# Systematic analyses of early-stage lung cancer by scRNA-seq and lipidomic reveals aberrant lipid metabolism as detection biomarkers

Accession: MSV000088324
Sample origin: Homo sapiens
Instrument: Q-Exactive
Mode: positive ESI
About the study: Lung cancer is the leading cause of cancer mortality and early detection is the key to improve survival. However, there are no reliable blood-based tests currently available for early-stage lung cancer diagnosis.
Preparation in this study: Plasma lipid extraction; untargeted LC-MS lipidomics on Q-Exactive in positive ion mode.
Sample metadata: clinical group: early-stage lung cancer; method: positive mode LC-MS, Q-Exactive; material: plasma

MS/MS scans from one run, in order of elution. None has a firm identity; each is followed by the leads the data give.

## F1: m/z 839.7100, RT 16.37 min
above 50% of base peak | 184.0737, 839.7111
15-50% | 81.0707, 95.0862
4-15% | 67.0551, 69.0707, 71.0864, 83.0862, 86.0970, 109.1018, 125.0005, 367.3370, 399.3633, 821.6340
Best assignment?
Small ions: 109.1018 C8H13+, 95.0862 C7H11+, 86.0970 C5H12N+, 83.0862 C6H11+, 81.0707 C6H9+, 71.0864 C5H11+, 69.0707 C5H9+, 67.0551 C5H7+.

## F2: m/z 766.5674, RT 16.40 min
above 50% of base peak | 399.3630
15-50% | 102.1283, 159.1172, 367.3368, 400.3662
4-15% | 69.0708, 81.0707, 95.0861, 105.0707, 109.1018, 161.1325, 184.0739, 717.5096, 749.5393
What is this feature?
Small ions: 159.1172 C12H15+, 109.1018 C8H13+, 105.0707 C8H9+, 102.1283 C6H16N+, 95.0861 C7H11+, 81.0707 C6H9+, 69.0708 C5H9+.

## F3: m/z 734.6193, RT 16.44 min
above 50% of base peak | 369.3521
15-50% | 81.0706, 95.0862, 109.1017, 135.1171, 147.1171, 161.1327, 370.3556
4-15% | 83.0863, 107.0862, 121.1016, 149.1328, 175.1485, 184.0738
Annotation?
Small ions: 149.1328 C11H17+, 147.1171 C11H15+, 135.1171 C10H15+, 121.1016 C9H13+, 109.1017 C8H13+, 107.0862 C8H11+, 95.0862 C7H11+, 83.0863 C6H11+, 81.0706 C6H9+.

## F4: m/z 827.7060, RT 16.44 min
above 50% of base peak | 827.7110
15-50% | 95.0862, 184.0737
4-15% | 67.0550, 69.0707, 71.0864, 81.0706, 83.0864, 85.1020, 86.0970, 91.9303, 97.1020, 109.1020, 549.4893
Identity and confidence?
Small ions: 109.1020 C8H13+, 97.1020 C7H13+, 95.0862 C7H11+, 86.0970 C5H12N+, 85.1020 C6H13+, 83.0864 C6H11+, 81.0706 C6H9+, 71.0864 C5H11+, 69.0707 C5H9+, 67.0550 C5H7+.

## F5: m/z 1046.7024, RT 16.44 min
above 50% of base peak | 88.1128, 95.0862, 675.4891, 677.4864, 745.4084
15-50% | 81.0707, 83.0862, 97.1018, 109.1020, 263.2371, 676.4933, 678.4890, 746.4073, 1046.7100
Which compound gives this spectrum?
Small ions: 109.1020 C8H13+, 97.1018 C7H13+, 95.0862 C7H11+, 88.1128 C5H14N+, 83.0862 C6H11+, 81.0707 C6H9+.

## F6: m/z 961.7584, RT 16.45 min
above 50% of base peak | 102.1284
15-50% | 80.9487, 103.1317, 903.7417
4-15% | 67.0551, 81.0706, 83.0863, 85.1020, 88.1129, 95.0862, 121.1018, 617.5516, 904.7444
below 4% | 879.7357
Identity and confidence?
Small ions: 102.1284 C6H16N+, 95.0862 C7H11+, 88.1129 C5H14N+, 81.0706 C6H9+, 67.0551 C5H7+.

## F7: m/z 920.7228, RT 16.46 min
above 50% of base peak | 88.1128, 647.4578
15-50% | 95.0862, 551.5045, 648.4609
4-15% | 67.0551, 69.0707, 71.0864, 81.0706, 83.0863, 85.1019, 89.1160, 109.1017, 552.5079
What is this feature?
Small ions: 109.1017 C8H13+, 95.0862 C7H11+, 88.1128 C5H14N+, 85.1019 C6H13+, 83.0863 C6H11+, 81.0706 C6H9+, 71.0864 C5H11+, 69.0707 C5H9+, 67.0551 C5H7+.

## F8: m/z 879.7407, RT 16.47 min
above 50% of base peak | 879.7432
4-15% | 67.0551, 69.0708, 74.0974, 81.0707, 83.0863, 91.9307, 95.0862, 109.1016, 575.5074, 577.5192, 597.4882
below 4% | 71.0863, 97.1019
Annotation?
Likely formula C55H100O6 ([M+Na]+, ion C55H100NaO6+).
Annotated peaks: 879.7432 = C55H100NaO6+ (precursor); 109.1016 = C8H13+; 97.1019 = C7H13+; 95.0862 = C7H11+; 83.0863 = C6H11+; 81.0707 = C6H9+; 71.0863 = C5H11+; 69.0708 = C5H9+; 67.0551 = C5H7+

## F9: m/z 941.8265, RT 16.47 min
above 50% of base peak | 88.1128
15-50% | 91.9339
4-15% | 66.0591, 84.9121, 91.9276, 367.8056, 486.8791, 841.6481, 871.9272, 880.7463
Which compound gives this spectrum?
Ion formula probably C59H109N2O6+. This ion alone may not settle the call.
Annotated peaks: 88.1128 = C5H14N+

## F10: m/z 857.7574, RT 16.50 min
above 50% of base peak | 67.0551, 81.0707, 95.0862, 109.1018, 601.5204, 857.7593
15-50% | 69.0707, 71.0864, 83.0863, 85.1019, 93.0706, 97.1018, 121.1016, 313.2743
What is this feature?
Likely formula C55H100O6 ([M+H]+, ion C55H101O6+).
Annotated peaks: 857.7593 = C55H101O6+ (precursor); 601.5204 = C39H69O4+; 313.2743 = C19H37O3+; 121.1016 = C9H13+; 109.1018 = C8H13+; 97.1018 = C7H13+; 95.0862 = C7H11+; 93.0706 = C7H9+; 85.1019 = C6H13+; 83.0863 = C6H11+; 81.0707 = C6H9+; 71.0864 = C5H11+; 69.0707 = C5H9+; 67.0551 = C5H7+

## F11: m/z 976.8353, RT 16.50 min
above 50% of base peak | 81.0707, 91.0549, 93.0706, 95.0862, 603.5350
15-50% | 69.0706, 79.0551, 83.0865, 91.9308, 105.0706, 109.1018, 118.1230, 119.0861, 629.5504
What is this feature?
Ion formula probably C63H110NO6+.
Annotated peaks: 629.5504 = C41H73O4+; 603.5350 = C39H71O4+; 119.0861 = C9H11+; 109.1018 = C8H13+; 105.0706 = C8H9+; 95.0862 = C7H11+; 93.0706 = C7H9+; 91.0549 = C7H7+; 83.0865 = C6H11+; 81.0707 = C6H9+; 79.0551 = C6H7+; 69.0706 = C5H9+

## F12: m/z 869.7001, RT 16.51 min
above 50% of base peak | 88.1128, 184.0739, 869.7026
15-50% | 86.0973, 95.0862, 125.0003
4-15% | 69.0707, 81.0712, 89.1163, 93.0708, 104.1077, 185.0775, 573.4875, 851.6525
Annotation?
Small ions: 104.1077 C5H14NO+, 95.0862 C7H11+, 93.0708 C7H9+, 88.1128 C5H14N+, 86.0973 C5H12N+, 81.0712 C6H9+, 69.0707 C5H9+.

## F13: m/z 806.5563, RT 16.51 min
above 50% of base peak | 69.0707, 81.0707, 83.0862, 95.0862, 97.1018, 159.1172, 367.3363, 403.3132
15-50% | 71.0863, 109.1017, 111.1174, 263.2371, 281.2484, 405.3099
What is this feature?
Small ions: 159.1172 C12H15+, 111.1174 C8H15+, 109.1017 C8H13+, 97.1018 C7H13+, 95.0862 C7H11+, 83.0862 C6H11+, 81.0707 C6H9+, 71.0863 C5H11+, 69.0707 C5H9+.

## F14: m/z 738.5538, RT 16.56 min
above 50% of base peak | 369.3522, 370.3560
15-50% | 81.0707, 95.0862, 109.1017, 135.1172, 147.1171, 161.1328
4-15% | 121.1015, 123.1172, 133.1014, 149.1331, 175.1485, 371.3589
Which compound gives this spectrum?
Small ions: 161.1328 C12H17+, 149.1331 C11H17+, 147.1171 C11H15+, 135.1172 C10H15+, 133.1014 C10H13+, 123.1172 C9H15+, 121.1015 C9H13+, 109.1017 C8H13+, 95.0862 C7H11+, 81.0707 C6H9+.

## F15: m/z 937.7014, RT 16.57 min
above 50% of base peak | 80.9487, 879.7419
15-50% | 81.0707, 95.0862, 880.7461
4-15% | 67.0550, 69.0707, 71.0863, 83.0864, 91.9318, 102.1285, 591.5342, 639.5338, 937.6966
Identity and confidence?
Small ions: 102.1285 C6H16N+, 95.0862 C7H11+, 83.0864 C6H11+, 81.0707 C6H9+, 71.0863 C5H11+, 69.0707 C5H9+, 67.0550 C5H7+.

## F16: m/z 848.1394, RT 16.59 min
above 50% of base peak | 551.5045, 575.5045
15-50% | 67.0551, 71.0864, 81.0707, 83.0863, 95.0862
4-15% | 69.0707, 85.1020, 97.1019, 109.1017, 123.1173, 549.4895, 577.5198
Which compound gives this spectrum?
Small ions: 123.1173 C9H15+, 109.1017 C8H13+, 97.1019 C7H13+, 95.0862 C7H11+, 85.1020 C6H13+, 83.0863 C6H11+, 81.0707 C6H9+, 71.0864 C5H11+, 69.0707 C5H9+, 67.0551 C5H7+.

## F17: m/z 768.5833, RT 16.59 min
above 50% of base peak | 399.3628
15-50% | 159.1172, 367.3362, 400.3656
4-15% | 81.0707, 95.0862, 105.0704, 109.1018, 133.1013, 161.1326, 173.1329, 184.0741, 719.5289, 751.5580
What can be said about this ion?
Losses from the precursor: NH3 to 751.5580. Small ions: 173.1329 C13H17+, 159.1172 C12H15+, 133.1013 C10H13+, 109.1018 C8H13+, 105.0704 C8H9+, 95.0862 C7H11+, 81.0707 C6H9+.

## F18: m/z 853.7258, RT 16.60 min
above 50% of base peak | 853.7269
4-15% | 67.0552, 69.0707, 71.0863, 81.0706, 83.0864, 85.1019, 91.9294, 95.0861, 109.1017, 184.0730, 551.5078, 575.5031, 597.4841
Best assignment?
Small ions: 109.1017 C8H13+, 95.0861 C7H11+, 85.1019 C6H13+, 83.0864 C6H11+, 81.0706 C6H9+, 71.0863 C5H11+, 69.0707 C5H9+, 67.0552 C5H7+.

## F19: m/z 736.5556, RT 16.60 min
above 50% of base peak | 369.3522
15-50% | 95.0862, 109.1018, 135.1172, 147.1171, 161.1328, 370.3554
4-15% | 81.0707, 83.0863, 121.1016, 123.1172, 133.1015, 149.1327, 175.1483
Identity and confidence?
Small ions: 161.1328 C12H17+, 149.1327 C11H17+, 147.1171 C11H15+, 135.1172 C10H15+, 133.1015 C10H13+, 123.1172 C9H15+, 121.1016 C9H13+, 109.1018 C8H13+, 95.0862 C7H11+, 83.0863 C6H11+, 81.0707 C6H9+.

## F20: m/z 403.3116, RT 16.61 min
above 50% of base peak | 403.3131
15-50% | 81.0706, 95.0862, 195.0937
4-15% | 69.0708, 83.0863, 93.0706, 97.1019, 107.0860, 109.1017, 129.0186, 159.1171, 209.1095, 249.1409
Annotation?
Ranked ion formulas (unconfirmed): C28H39N2+ 0.45. Small ions: 159.1171 C12H15+, 109.1017 C8H13+, 107.0860 C8H11+, 97.1019 C7H13+, 95.0862 C7H11+, 93.0706 C7H9+, 83.0863 C6H11+, 81.0706 C6H9+, 69.0708 C5H9+.

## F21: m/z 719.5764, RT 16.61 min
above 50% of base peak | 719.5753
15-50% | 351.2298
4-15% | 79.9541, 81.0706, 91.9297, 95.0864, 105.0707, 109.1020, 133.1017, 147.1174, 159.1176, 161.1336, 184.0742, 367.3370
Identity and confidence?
Likely the lipid CE 22:6 (C49H76O2, [M+Na]+).
Annotated peaks: 719.5753 = C49H76NaO2+ (precursor); 351.2298 = C22H32NaO2+; 161.1336 = C12H17+; 159.1176 = C12H15+; 147.1174 = C11H15+; 133.1017 = C10H13+; 109.1020 = C8H13+; 105.0707 = C8H9+; 95.0864 = C7H11+; 81.0706 = C6H9+

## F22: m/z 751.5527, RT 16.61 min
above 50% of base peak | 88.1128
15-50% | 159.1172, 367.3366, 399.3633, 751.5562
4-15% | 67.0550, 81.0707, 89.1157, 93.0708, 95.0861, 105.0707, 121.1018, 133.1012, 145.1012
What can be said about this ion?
Small ions: 159.1172 C12H15+, 121.1018 C9H13+, 105.0707 C8H9+, 95.0861 C7H11+, 93.0708 C7H9+, 88.1128 C5H14N+, 81.0707 C6H9+, 67.0550 C5H7+.

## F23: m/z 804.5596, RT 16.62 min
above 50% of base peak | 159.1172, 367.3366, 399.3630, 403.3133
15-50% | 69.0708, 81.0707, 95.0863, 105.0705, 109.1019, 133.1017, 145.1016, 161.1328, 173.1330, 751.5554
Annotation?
Small ions: 173.1330 C13H17+, 161.1328 C12H17+, 159.1172 C12H15+, 145.1016 C11H13+, 133.1017 C10H13+, 109.1019 C8H13+, 105.0705 C8H9+, 95.0863 C7H11+, 81.0707 C6H9+, 69.0708 C5H9+.

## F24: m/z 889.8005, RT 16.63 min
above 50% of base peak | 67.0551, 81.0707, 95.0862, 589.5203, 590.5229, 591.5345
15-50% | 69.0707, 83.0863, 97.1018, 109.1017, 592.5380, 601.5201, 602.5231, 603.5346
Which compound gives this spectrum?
Ion formula probably C56H106NO6+.

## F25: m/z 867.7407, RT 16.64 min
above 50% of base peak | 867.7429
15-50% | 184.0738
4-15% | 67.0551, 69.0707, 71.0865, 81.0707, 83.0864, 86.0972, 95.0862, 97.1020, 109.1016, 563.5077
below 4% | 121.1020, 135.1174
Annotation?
Small ions: 135.1174 C10H15+, 121.1020 C9H13+, 109.1016 C8H13+, 97.1020 C7H13+, 95.0862 C7H11+, 86.0972 C5H12N+, 83.0864 C6H11+, 81.0707 C6H9+, 71.0865 C5H11+, 69.0707 C5H9+, 67.0551 C5H7+.

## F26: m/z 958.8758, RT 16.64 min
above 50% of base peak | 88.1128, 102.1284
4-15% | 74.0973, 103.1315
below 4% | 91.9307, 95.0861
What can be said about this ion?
Ion formula probably C61H116NO6+. A better scan would help confirm this.

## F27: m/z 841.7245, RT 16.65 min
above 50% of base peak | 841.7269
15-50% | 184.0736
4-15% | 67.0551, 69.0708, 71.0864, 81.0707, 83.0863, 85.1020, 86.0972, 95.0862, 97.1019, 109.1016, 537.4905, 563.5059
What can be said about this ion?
Small ions: 109.1016 C8H13+, 97.1019 C7H13+, 95.0862 C7H11+, 86.0972 C5H12N+, 85.1020 C6H13+, 83.0863 C6H11+, 81.0707 C6H9+, 71.0864 C5H11+, 69.0708 C5H9+, 67.0551 C5H7+.

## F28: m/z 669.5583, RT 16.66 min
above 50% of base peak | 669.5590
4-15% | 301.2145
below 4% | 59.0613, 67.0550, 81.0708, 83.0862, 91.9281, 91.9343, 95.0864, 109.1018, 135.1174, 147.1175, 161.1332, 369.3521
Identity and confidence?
A weak lead: CE 18:3, C45H74O2, [M+Na]+.
Annotated peaks: 669.5590 = C45H74NaO2+ (precursor); 301.2145 = C18H30NaO2+; 161.1332 = C12H17+; 147.1175 = C11H15+; 135.1174 = C10H15+; 109.1018 = C8H13+; 95.0864 = C7H11+; 83.0862 = C6H11+; 81.0708 = C6H9+; 67.0550 = C5H7+

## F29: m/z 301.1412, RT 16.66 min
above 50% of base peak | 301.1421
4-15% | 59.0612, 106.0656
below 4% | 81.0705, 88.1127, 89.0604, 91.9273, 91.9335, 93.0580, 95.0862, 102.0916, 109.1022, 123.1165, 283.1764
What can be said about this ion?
Ion formula probably C16H22NaO4+. A better scan would help confirm this.
